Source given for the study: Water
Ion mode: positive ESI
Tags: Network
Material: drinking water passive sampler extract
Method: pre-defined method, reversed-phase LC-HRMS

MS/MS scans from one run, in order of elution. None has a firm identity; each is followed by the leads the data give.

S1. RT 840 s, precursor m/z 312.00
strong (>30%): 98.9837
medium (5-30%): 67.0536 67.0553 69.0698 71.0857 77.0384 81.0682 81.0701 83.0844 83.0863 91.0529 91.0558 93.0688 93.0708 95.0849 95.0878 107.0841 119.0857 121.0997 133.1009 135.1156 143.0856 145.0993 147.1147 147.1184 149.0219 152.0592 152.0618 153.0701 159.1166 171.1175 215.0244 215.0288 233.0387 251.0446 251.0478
Small ions: 81.0701 C6H9+, 77.0384 C6H5+, 71.0857 C5H11+, 69.0698 C5H9+.

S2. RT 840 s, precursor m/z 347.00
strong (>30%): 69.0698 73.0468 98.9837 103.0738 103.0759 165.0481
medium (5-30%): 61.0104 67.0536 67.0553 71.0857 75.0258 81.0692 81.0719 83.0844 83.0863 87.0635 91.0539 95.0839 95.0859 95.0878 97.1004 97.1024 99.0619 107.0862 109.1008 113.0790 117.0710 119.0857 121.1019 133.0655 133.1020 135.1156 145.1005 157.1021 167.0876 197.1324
Small ions: 119.0857 C9H11+, 109.1008 C8H13+, 95.0859 C7H11+, 91.0539 C7H7+, 71.0857 C5H11+, 69.0698 C5H9+.

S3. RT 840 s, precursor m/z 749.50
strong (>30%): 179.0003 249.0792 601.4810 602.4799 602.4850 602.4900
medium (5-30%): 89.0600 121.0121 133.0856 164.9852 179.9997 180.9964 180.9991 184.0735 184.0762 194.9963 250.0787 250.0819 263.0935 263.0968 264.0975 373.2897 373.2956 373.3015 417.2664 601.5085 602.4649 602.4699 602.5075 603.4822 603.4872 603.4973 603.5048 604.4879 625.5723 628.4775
Small ions: 89.0600 C4H9O2+.

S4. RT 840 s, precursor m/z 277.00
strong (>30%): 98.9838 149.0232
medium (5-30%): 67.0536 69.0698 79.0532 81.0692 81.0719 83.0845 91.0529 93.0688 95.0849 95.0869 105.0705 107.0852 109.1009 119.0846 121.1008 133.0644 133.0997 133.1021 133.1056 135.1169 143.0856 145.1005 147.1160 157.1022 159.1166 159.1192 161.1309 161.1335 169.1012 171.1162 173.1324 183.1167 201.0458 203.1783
Small ions: 149.0232 C8H5O3+, 69.0698 C5H9+.

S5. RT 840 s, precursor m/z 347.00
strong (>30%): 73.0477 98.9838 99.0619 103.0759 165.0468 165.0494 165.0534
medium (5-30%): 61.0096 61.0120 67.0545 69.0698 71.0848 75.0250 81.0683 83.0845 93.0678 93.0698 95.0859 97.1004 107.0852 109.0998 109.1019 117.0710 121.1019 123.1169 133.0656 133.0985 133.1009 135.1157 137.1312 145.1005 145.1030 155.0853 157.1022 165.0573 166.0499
Small ions: 123.1169 C9H15+, 107.0852 C8H11+, 95.0859 C7H11+, 93.0698 C7H9+, 69.0698 C5H9+, 67.0545 C5H7+.

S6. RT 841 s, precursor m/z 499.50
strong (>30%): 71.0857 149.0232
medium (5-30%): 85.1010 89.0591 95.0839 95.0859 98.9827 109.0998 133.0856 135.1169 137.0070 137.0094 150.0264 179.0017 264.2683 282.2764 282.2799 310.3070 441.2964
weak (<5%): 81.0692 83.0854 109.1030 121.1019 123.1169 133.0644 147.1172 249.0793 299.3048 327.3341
Small ions: 149.0232 C8H5O3+, 135.1169 C10H15+, 95.0859 C7H11+, 85.1010 C6H13+, 71.0857 C5H11+.

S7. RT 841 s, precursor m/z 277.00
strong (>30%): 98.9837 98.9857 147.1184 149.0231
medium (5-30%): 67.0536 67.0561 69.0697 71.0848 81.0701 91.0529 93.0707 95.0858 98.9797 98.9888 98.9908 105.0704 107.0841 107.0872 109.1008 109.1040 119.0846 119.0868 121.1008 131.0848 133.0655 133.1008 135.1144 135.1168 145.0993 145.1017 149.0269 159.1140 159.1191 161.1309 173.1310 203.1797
Small ions: 149.0231 C8H5O3+, 69.0697 C5H9+.

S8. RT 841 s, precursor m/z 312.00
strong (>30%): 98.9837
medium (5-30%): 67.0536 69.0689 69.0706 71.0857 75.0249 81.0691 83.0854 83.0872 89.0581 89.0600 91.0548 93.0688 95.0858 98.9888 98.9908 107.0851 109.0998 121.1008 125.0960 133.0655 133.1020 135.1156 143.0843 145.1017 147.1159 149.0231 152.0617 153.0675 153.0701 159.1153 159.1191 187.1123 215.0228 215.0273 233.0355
Small ions: 149.0231 C8H5O3+, 95.0858 C7H11+, 89.0600 C4H9O2+, 83.0854 C6H11+, 71.0857 C5H11+.

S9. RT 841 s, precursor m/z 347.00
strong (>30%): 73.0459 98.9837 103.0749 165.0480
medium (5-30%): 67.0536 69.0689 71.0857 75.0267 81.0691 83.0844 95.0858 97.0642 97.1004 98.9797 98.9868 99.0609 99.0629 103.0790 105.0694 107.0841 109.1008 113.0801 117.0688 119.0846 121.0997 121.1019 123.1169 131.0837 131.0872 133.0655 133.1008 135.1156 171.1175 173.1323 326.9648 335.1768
Small ions: 123.1169 C9H15+, 109.1008 C8H13+, 95.0858 C7H11+, 71.0857 C5H11+.

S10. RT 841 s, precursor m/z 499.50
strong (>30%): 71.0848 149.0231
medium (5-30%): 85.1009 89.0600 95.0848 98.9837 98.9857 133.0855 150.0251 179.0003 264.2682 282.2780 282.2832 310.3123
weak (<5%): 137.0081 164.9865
Small ions: 149.0231 C8H5O3+, 89.0600 C4H9O2+, 85.1009 C6H13+.

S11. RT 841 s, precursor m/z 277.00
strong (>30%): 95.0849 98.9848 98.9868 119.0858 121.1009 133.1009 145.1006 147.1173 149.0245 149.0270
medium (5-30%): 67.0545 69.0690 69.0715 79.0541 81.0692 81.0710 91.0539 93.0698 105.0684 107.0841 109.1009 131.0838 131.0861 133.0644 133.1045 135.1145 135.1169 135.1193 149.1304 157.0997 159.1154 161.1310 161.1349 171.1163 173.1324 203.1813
Small ions: 93.0698 C7H9+, 91.0539 C7H7+, 79.0541 C6H7+, 67.0545 C5H7+.

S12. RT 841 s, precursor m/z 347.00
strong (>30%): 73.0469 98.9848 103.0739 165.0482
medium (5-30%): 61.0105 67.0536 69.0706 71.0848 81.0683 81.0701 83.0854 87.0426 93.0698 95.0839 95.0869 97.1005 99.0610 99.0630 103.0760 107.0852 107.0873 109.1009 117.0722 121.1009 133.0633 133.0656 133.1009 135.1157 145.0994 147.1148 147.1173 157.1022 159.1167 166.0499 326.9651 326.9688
Small ions: 121.1009 C9H13+, 109.1009 C8H13+, 107.0852 C8H11+, 93.0698 C7H9+, 83.0854 C6H11+, 81.0701 C6H9+.

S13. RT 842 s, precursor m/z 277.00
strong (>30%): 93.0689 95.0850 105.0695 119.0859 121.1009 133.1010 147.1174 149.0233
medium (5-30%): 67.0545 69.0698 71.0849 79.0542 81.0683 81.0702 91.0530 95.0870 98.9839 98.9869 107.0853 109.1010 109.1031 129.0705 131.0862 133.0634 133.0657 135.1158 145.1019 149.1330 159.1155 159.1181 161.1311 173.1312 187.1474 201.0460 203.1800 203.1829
Small ions: 79.0542 C6H7+, 69.0698 C5H9+, 67.0545 C5H7+.

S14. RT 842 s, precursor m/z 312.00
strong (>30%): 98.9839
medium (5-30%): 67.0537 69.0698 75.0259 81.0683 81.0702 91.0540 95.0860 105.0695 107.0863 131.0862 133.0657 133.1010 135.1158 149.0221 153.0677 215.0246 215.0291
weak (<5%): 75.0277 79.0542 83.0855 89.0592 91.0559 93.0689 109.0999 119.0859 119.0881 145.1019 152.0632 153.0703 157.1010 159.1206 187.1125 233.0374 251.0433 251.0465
Small ions: 105.0695 C8H9+, 95.0860 C7H11+, 91.0540 C7H7+, 81.0702 C6H9+, 69.0698 C5H9+.

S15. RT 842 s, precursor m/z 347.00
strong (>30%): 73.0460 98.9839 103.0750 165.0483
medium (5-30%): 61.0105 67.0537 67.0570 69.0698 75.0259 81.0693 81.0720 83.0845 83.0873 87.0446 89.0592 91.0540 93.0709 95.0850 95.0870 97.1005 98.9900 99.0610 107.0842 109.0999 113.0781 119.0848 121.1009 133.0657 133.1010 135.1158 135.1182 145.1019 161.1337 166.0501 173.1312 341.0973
Small ions: 121.1009 C9H13+, 103.0750 C5H11O2+, 91.0540 C7H7+, 87.0446 C4H7O2+, 69.0698 C5H9+.

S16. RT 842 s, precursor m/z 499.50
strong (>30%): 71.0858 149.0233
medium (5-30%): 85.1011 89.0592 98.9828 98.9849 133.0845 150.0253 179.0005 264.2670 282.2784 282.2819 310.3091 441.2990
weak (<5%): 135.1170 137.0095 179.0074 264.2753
Small ions: 85.1011 C6H13+, 71.0858 C5H11+.
